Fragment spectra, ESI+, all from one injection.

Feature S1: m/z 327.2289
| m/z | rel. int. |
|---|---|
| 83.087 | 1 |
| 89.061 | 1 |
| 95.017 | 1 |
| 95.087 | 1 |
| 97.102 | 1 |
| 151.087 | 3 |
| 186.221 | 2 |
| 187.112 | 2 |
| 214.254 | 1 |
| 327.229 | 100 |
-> Ion formula probably C20H32NaO2+. A better scan would help confirm this. Retention time: 414 s.

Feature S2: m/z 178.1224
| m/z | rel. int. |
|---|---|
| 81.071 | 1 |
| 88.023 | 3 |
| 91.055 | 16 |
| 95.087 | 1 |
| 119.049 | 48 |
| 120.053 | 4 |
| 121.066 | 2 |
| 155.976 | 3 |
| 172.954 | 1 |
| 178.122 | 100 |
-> The ion is C11H16NO+. A better scan would help confirm this. Estimated probability 0.92. Retention time: 414 s.
Peaks:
- m/z 91.055 C7H7+ (loss of C4H9NO)
- m/z 119.049 C8H7O+ (loss of C3H9N)
- m/z 121.066 C8H9O+ (loss of C3H7N)
- m/z 178.122 precursor

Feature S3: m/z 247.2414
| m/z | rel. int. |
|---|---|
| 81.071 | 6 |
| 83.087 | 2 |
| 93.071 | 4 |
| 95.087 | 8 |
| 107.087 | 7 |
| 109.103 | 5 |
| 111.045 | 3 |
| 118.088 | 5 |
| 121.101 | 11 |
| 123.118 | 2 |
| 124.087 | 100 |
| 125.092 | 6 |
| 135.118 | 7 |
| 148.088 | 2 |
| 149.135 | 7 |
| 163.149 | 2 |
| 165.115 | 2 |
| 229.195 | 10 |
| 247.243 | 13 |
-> The ion is C18H31+. A better scan would help confirm this. Much of the strong signal is not assigned to this ion. Retention time: 417 s.

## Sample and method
Species: Homo sapiens
MS platform: Q Exactive
Study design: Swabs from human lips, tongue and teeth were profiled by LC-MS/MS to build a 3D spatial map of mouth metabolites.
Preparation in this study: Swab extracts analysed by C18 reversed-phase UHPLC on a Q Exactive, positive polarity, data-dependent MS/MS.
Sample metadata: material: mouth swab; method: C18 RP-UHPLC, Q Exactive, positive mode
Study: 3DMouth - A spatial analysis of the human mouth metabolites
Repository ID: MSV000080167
